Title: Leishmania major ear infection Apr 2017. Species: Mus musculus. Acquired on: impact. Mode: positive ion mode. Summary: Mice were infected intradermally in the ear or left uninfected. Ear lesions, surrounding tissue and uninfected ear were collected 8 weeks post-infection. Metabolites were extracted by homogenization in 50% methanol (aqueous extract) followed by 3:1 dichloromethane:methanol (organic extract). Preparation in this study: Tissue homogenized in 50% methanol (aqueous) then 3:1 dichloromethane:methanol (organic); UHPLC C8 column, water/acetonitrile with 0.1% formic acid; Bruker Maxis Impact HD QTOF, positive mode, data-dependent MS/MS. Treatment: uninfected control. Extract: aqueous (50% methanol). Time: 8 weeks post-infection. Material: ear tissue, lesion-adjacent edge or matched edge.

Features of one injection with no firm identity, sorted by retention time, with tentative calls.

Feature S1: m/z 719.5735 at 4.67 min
strong (>30%): 184.0773 [C12H10NO+]
medium (5-30%): 86.1032 125.0050 185.0803
weak (<5%): 98.9910
Result: C39H80N2O7P+; most likely C39H79N2O7P as [M+H]+. No structure assigned. Confidence 0.89.

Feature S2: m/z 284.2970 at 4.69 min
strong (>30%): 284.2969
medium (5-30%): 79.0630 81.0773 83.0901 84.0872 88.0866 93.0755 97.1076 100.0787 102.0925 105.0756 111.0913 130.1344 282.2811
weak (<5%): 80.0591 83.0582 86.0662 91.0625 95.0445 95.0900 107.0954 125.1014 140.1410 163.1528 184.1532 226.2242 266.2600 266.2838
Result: Best ion formula, uncertain: C18H38NO+. This spectrum alone may not be enough to confirm it.

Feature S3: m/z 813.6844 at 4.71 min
strong (>30%): 184.0776 [C12H10NO+]
medium (5-30%): 86.1033 125.0059 185.0811
Result: Likely the lipid SM 42:2;O2 (C47H93N2O6P, [M+H]+). Confidence 0.81.

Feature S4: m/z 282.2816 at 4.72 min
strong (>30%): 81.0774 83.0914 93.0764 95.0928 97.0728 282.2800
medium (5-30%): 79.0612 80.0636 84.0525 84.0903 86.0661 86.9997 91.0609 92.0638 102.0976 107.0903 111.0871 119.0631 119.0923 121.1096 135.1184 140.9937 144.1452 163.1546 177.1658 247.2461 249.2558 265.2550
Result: Precursor loses NH3 to 265.2550, H2O + NH3 to 247.2461.

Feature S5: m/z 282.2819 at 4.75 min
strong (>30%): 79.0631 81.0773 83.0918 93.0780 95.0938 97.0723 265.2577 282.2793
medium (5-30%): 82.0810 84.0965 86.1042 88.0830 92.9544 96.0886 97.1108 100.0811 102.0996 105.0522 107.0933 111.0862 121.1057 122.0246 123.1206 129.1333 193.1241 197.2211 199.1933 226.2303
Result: Precursor loses NH3 to 265.2577.

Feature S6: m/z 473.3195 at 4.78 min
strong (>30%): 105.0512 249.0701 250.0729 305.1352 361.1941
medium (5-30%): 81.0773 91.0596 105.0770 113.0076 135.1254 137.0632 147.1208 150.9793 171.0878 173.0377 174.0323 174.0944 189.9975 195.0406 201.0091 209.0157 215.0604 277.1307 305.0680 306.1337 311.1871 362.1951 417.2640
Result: The ion is C29H46O3P+. This scan alone may not settle the call.

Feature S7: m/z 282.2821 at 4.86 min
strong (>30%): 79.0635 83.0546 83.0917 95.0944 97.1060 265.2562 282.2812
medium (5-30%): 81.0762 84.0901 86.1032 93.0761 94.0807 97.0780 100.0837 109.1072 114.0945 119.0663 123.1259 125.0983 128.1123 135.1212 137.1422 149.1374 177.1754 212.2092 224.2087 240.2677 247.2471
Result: Precursor loses NH3 to 265.2562, H2O + NH3 to 247.2471.

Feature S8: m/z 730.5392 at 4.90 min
strong (>30%): 86.1032 184.0777 [C12H10NO+]
medium (5-30%): 125.0051
weak (<5%): 85.1092 87.0506 87.1071 104.1141 185.0837 727.4635 730.5316
Result: C40H77NO8P+; most likely C40H76NO8P as [M+H]+. No structure assigned. This scan alone may not settle the call. Confidence 0.92.

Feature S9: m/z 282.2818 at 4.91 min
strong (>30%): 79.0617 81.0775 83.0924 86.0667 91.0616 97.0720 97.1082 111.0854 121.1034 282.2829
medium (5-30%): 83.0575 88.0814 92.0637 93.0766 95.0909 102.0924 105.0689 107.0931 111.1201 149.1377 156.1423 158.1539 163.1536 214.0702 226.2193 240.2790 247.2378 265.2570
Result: Precursor loses NH3 to 265.2570, C4H8 to 226.2193.

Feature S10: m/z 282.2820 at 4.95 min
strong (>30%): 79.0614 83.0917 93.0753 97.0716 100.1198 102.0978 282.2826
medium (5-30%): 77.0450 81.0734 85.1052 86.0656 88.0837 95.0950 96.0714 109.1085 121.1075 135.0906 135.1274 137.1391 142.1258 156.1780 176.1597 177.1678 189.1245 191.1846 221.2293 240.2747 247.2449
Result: Precursor loses H2O + NH3 to 247.2449.

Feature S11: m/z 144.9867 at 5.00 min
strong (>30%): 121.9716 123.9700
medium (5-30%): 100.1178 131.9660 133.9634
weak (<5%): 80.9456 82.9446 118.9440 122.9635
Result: Reads as inorganic or metal-containing ion. Confidence 0.80.

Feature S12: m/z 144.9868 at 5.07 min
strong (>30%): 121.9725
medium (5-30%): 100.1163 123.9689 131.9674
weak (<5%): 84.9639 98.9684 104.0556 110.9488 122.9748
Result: Reads as inorganic or metal-containing ion. Confidence 0.80.

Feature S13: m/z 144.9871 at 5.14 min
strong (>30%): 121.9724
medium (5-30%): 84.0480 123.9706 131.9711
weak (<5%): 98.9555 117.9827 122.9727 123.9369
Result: Reads as inorganic or metal-containing ion. Confidence 0.80.

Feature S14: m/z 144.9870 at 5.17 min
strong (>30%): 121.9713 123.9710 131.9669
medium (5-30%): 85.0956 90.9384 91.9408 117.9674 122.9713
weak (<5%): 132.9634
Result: Reads as inorganic or metal-containing ion. Confidence 0.80.

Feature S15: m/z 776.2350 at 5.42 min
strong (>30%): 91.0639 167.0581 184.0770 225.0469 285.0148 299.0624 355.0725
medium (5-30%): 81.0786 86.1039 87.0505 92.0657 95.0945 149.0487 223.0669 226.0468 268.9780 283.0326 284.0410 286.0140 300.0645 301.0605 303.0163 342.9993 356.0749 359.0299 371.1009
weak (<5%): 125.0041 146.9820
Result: Reads as siloxane background ion. Confidence 0.95.

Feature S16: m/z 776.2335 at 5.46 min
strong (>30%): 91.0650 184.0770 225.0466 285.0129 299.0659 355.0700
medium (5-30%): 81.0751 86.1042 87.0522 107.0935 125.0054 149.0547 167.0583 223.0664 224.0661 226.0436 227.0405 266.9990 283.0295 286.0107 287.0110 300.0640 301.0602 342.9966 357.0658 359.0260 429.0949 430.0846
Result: Reads as siloxane background ion. Confidence 0.95.

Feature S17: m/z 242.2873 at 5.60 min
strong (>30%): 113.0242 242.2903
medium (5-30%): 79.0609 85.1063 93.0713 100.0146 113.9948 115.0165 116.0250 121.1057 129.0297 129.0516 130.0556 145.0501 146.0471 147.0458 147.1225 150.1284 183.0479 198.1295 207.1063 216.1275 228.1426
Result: Unknown.

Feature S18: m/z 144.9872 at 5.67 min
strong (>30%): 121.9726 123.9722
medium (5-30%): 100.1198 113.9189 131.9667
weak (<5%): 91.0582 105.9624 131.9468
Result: Reads as inorganic or metal-containing ion. Confidence 0.80.

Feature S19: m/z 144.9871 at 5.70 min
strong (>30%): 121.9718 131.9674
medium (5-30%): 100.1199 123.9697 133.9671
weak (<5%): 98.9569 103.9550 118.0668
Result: Reads as inorganic or metal-containing ion. Confidence 0.80.
